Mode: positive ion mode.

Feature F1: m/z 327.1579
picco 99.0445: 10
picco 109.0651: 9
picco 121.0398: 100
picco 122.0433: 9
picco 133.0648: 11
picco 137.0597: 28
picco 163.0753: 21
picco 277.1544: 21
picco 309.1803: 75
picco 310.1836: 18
Ion formula probably C20H23O4+. This scan alone may not settle the call. Much of the strong signal is not assigned to this ion. Elutes at 2.7 min.

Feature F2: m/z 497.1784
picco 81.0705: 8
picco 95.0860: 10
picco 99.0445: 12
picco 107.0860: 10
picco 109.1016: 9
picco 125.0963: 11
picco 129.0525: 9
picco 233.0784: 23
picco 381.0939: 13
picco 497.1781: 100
Ion formula probably C25H30NaO9+. Another ion of the same compound would help confirm this. Elutes at 4.8 min.
Peaks: 81.0705 C6H9+; 95.0860 C7H11+; 99.0445 C5H7O2+; 107.0860 C8H11+; 109.1016 C8H13+; 129.0525 C4H10NaO3+; 233.0784 C11H14NaO4+; 381.0939 C19H18NaO7+ (loss of C6H12O2); 497.1781 C25H30NaO9+ precursor

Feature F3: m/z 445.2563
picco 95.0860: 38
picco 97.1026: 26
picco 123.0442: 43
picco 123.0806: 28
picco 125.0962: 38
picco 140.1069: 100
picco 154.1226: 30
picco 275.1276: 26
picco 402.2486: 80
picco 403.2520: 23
Ion formula probably C24H38NaO6+. This spectrum alone may not be enough to confirm it. Much of the strong signal is not assigned to this ion. Elutes at 3.3 min.

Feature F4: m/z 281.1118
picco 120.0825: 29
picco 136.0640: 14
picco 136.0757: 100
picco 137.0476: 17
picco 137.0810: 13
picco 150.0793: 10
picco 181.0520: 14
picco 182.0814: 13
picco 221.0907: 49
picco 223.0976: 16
Neutral losses: C2H4O2 to 221.0907. Small ions: 136.0757 C8H10NO+. Elutes at 0.6 min.

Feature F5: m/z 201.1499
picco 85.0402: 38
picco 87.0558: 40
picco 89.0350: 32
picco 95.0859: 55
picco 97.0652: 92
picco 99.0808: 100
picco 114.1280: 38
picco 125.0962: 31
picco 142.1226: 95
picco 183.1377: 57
Small ions: 99.0808 C6H11O+, 97.0652 C6H9O+, 95.0859 C7H11+. Elutes at 1.9 min.

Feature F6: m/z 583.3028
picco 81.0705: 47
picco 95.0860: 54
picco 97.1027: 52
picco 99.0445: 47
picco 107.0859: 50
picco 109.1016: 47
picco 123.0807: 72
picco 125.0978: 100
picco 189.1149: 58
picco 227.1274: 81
Small ions: 109.1016 C8H13+, 107.0859 C8H11+, 99.0445 C5H7O2+, 95.0860 C7H11+, 81.0705 C6H9+. Elutes at 4.8 min.

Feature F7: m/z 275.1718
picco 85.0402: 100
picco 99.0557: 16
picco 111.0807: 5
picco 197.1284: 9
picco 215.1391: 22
Small ions: 111.0807 C7H11O+, 99.0557 C4H7N2O+, 85.0402 C3H5N2O+. Ranked ion formulas (unconfirmed): C11H23N4O4+ 0.35. Elutes at 1.5 min.

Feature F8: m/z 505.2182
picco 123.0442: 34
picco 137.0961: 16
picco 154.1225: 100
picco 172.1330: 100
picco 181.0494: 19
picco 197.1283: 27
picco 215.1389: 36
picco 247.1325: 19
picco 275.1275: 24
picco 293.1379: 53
Small ions: 172.1330 C9H18NO2+, 154.1225 C9H16NO+, 137.0961 C9H13O+, 123.0442 C7H7O2+. Ranked ion formulas (unconfirmed): C25H33N2O9+ 0.48. Elutes at 2.9 min.

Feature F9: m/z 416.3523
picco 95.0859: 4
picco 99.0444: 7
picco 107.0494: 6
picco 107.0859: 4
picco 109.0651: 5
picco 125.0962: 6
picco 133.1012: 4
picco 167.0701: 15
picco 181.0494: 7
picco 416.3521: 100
Small ions: 133.1012 C10H13+, 109.0651 C7H9O+, 107.0859 C8H11+, 107.0494 C7H7O+, 99.0444 C5H7O2+, 95.0859 C7H11+. Elutes at 3.2 min.

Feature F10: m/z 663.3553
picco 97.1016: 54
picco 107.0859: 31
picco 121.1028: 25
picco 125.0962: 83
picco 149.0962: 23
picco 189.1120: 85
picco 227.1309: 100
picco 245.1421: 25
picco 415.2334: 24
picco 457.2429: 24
C32H55O14+; most likely C32H54O14 as [M+H]+. No structure assigned. Elutes at 4.5 min.
Peaks: 97.1016 C7H13+; 107.0859 C8H11+; 149.0962 C10H13O+; 189.1120 C9H17O4+; 415.2334 C21H35O8+; 457.2429 C23H37O9+

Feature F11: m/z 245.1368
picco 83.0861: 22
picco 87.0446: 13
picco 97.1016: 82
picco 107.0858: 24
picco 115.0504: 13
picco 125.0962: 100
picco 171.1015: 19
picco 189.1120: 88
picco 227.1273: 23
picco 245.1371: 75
Neutral losses: H2O to 227.1273. Small ions: 171.1015 C9H15O3+, 107.0858 C8H11+, 97.1016 C7H13+, 83.0861 C6H11+. Ranked ion formulas (unconfirmed): C10H22NaO5+ 0.15. Elutes at 2.6 min.

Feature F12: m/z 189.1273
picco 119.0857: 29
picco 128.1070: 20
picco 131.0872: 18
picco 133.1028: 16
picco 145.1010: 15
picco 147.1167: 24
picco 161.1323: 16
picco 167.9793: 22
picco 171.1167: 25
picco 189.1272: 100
Ion formula C13H17O+; adduct and structure open. This scan alone may not settle the call. Elutes at 2.0 min.

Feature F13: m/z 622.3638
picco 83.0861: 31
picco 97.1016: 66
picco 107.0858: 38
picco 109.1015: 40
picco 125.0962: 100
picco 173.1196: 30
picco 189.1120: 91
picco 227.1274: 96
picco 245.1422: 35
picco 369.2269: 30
Small ions: 109.1015 C8H13+, 107.0858 C8H11+, 97.1016 C7H13+, 83.0861 C6H11+. Elutes at 4.6 min.

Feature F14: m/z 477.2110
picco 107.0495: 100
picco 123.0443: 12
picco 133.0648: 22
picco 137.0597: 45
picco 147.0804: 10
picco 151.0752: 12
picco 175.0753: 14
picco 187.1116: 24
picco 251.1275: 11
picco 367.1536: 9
C25H33O9+; most likely C25H32O9 as [M+H]+. No structure assigned. Elutes at 2.8 min.
Peaks: 107.0495 C7H7O+; 123.0443 C7H7O2+; 133.0648 C9H9O+; 137.0597 C8H9O2+; 147.0804 C10H11O+; 151.0752 C9H11O2+; 175.0753 C11H11O2+; 187.1116 C13H15O+; 251.1275 C14H19O4+; 367.1536 C22H23O5+ (loss of C3H10O4)

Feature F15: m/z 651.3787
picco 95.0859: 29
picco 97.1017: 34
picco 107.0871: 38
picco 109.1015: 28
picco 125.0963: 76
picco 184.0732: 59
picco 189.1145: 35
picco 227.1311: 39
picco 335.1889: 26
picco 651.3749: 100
Small ions: 109.1015 C8H13+, 97.1017 C7H13+, 95.0859 C7H11+. Elutes at 4.5 min.

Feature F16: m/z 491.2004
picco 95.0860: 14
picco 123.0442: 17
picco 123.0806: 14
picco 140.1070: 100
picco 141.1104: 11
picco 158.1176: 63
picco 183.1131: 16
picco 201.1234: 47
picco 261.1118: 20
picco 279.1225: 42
C24H31N2O9+; most likely C24H30N2O9 as [M+H]+. No structure assigned. Elutes at 2.7 min.
Peaks: 95.0860 C7H11+; 123.0442 C7H7O2+; 140.1070 C8H14NO+; 158.1176 C8H16NO2+; 183.1131 C9H15N2O2+; 201.1234 C9H17N2O3+; 261.1118 C15H17O4+; 279.1225 C15H19O5+

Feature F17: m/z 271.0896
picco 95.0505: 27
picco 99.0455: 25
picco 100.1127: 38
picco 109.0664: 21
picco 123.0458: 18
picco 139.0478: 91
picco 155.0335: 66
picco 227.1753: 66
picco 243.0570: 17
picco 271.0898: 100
Neutral losses: C5H8O4 to 139.0478. Elutes at 1.4 min.

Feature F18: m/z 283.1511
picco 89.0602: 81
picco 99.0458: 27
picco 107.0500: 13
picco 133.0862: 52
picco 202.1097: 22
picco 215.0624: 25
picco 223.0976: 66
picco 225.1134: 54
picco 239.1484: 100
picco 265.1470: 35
Small ions: 133.0862 C6H13O3+, 89.0602 C4H9O2+. Elutes at 1.3 min.

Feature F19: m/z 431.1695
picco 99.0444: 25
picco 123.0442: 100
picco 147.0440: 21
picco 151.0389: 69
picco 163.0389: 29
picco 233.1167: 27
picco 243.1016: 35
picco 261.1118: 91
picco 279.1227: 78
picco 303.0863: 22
C23H27O8+; most likely C23H26O8 as [M+H]+. No structure assigned. Elutes at 2.7 min.
Peaks: 99.0444 C5H7O2+; 123.0442 C7H7O2+; 147.0440 C9H7O2+; 151.0389 C8H7O3+; 163.0389 C9H7O3+; 233.1167 C14H17O3+ (loss of C9H10O5); 243.1016 C15H15O3+ (loss of C8H12O5); 261.1118 C15H17O4+ (loss of C8H10O4); 279.1227 C15H19O5+ (loss of C8H8O3); 303.0863 C16H15O6+ (loss of C7H12O2)

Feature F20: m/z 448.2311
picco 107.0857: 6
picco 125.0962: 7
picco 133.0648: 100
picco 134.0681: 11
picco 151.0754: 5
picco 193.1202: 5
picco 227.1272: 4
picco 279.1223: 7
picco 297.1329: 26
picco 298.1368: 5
Ion formula probably C24H34NO7+. This scan alone may not settle the call. Elutes at 4.7 min.
Peaks: 107.0857 C8H11+; 133.0648 C9H9O+; 151.0754 C9H11O2+; 227.1272 C12H19O4+; 279.1223 C15H19O5+ (loss of C9H15NO2); 297.1329 C15H21O6+ (loss of C9H13NO)

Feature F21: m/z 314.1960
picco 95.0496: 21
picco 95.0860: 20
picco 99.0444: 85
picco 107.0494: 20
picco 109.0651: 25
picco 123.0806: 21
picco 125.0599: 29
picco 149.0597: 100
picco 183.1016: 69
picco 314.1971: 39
Ion formula probably C16H28NO5+. Elutes at 2.8 min.
Peaks: 95.0496 C6H7O+; 95.0860 C7H11+; 99.0444 C5H7O2+; 107.0494 C7H7O+; 109.0651 C7H9O+; 125.0599 C7H9O2+ (loss of C9H19NO3); 149.0597 C9H9O2+ (loss of C7H19NO3); 183.1016 C10H15O3+ (loss of C6H13NO2); 314.1971 C16H28NO5+ precursor

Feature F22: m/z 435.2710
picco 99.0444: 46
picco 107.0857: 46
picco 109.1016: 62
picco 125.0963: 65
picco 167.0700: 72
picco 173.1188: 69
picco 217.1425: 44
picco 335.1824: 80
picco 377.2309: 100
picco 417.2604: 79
Neutral losses: H2O to 417.2604. Small ions: 109.1016 C8H13+, 107.0857 C8H11+, 99.0444 C5H7O2+. Ranked ion formulas (unconfirmed): C23H40NaO6+ 0.15. Elutes at 3.6 min.

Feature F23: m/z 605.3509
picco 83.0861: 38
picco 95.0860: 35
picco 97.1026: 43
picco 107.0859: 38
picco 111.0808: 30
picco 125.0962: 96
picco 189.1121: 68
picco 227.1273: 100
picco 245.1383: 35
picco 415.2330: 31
C30H53O12+; most likely C30H52O12 as [M+H]+. No structure assigned. Elutes at 4.5 min.
Peaks: 83.0861 C6H11+; 95.0860 C7H11+; 107.0859 C8H11+; 111.0808 C7H11O+; 189.1121 C9H17O4+; 227.1273 C12H19O4+; 245.1383 C12H21O5+; 415.2330 C21H35O8+ (loss of C9H18O4)

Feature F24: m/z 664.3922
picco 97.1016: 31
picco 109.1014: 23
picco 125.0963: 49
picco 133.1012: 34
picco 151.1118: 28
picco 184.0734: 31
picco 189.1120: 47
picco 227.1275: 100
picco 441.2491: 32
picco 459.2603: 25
Small ions: 151.1118 C10H15O+, 133.1012 C10H13+, 109.1014 C8H13+, 97.1016 C7H13+. Elutes at 4.8 min.

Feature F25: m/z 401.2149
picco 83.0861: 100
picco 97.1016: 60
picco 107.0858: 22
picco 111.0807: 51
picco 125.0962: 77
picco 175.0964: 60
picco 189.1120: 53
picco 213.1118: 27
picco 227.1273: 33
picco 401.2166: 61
Ion formula probably C20H33O8+. Elutes at 3.7 min.
Peaks: 83.0861 C6H11+; 97.1016 C7H13+; 107.0858 C8H11+; 111.0807 C7H11O+; 175.0964 C8H15O4+; 189.1120 C9H17O4+; 213.1118 C11H17O4+ (loss of C9H16O4); 227.1273 C12H19O4+ (loss of C8H14O4); 401.2166 C20H33O8+ precursor

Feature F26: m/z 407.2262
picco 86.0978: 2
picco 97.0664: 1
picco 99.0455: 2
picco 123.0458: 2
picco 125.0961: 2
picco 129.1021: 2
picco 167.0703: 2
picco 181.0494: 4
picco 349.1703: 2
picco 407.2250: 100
Small ions: 129.1021 C6H13N2O+. Elutes at 2.3 min.

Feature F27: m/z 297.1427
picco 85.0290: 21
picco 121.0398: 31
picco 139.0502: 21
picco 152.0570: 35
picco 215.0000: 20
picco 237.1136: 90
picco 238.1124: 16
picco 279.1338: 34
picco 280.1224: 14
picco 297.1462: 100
Small ions: 139.0502 C6H7N2O2+, 85.0290 C4H5O2+. Elutes at 0.7 min.

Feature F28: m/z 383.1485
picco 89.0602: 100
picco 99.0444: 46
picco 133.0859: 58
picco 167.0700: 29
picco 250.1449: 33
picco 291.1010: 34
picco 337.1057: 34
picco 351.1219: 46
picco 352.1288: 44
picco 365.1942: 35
Neutral losses: CH4O to 351.1219. Small ions: 133.0859 C6H13O3+, 99.0444 C5H7O2+, 89.0602 C4H9O2+. Elutes at 2.7 min.

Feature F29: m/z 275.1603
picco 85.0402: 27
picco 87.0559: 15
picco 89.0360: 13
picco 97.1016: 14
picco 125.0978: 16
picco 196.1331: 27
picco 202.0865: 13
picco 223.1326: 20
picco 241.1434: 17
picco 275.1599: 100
Small ions: 97.1016 C7H13+, 87.0559 C3H7N2O+, 85.0402 C3H5N2O+. Elutes at 2.1 min.

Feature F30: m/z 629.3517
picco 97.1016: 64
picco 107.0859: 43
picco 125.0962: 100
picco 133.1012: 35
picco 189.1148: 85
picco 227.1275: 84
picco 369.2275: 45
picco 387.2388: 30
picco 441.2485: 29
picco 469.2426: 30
Small ions: 133.1012 C10H13+, 107.0859 C8H11+, 97.1016 C7H13+. Elutes at 4.9 min.

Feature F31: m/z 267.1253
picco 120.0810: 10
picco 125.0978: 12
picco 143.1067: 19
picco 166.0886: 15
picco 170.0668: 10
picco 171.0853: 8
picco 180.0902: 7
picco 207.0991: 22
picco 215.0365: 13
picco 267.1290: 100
Small ions: 143.1067 C8H15O2+, 120.0810 C8H10N+. Elutes at 1.0 min.

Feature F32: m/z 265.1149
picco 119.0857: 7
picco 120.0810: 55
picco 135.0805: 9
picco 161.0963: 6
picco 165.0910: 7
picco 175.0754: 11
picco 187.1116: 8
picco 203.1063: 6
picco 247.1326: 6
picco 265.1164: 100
Small ions: 120.0810 C8H10N+. Elutes at 1.5 min.

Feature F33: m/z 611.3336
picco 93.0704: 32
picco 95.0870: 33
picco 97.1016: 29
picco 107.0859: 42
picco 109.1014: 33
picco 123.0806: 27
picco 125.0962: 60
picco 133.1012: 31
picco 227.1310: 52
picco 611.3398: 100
Small ions: 133.1012 C10H13+, 109.1014 C8H13+, 107.0859 C8H11+, 97.1016 C7H13+, 93.0704 C7H9+. Elutes at 5.0 min.

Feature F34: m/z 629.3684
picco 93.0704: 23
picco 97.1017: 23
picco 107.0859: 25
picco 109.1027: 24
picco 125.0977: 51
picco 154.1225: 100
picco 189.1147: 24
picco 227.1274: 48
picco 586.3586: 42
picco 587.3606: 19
Small ions: 154.1225 C9H16NO+, 107.0859 C8H11+, 97.1017 C7H13+, 93.0704 C7H9+. Elutes at 4.5 min.

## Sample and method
Source: Homo sapiens
Mass spectrometer: Q Exactive
Preparation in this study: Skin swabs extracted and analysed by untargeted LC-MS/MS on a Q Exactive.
Sample metadata: material: skin swab
Project: MS Person Group 2
Tags: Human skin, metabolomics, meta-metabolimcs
